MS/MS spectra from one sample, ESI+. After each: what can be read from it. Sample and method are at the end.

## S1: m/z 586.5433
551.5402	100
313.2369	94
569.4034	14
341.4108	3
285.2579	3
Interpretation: Best ion formula, uncertain: C35H72NO5+. A better scan would help confirm this. Much of the strong signal is not assigned to this ion. RT 23.4 min.

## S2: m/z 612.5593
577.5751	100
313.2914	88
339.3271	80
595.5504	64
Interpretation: Fragment formulas: 339.3271 C22H43O2+, 313.2914 C23H37+. Best ion formula, uncertain: C37H74NO5+. RT 23.4 min.

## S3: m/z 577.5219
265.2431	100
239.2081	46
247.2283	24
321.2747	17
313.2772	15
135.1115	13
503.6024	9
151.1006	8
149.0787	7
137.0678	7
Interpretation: Best ion formula, uncertain: C37H69O4+. Much of the strong signal is not assigned to this ion. RT 23.4 min.

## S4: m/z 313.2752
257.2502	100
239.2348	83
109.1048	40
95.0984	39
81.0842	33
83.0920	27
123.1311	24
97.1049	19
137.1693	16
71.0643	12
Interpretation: Best ion formula, uncertain: C19H37O3+. Much of the strong signal is not assigned to this ion. RT 23.4 min.

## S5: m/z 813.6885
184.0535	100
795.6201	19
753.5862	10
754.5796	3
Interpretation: Tentatively the lipid SM 42:2;O2 (C47H93N2O6P, [M+H]+). RT 23.5 min.

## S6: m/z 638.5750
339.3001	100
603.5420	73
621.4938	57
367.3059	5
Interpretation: Ion formula C39H76NO5+; adduct and structure open. Much of the strong signal is not assigned to this ion. RT 23.5 min.

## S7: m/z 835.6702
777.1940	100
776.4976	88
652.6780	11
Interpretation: Ion formula C47H93N2NaO6P+; adduct and structure open. A better scan would help confirm this. Much of the strong signal is not assigned to this ion. RT 23.5 min.

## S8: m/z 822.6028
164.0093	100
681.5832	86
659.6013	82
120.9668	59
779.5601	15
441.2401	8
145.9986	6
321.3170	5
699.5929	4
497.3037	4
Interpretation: Precursor loses C2H8NO4P to 681.5832. Likely formula C45H86NO8P ([M+Na]+, ion C45H86NNaO8P+). RT 23.6 min.

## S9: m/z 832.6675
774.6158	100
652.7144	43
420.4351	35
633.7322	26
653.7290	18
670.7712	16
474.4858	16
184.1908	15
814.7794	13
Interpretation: Best ion formula, uncertain: C48H91NNaO8+. This ion alone may not settle the call. RT 23.6 min.

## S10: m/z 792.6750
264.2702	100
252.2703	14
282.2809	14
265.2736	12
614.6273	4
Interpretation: Fragments: 264.2702 C18H34N+, 252.2703 C17H34N+. Likely the lipid HexCer 42:2;O2 (C48H91NO8, [M+H-H2O]+). RT 23.7 min.

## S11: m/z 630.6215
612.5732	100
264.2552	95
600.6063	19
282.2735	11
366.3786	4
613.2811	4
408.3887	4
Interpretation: Best ion formula, uncertain: C42H80NO2+. A better scan would help confirm this. Much of the strong signal is not assigned to this ion. RT 23.7 min.

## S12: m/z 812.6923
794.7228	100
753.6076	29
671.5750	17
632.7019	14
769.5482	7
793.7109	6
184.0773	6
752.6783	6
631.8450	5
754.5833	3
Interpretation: Best ion formula, uncertain: C48H92NO8+. What was isolated is the M+2 isotope of that ion. RT 23.7 min.

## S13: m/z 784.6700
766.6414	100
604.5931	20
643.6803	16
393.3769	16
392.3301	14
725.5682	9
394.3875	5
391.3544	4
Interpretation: Ion formula C46H90NO8+; adduct and structure open. Much of the strong signal is not assigned to this ion. RT 23.7 min.

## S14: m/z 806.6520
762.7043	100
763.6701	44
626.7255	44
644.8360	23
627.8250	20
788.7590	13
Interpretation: Best ion formula, uncertain: C46H89NNaO8+. This ion alone may not settle the call. RT 23.7 min.

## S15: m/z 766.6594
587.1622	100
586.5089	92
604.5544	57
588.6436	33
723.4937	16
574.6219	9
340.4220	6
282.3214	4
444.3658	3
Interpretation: Ion formula C46H88NO7+; adduct and structure open. A better scan would help confirm this. RT 23.7 min.

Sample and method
Organism or sample type: Homo sapiens
Instrument: LTQ Orbitrap Velos
Strain: HEK293T
Time: 48 h
Material: cells
Treatment: viral protein M plasmid
Data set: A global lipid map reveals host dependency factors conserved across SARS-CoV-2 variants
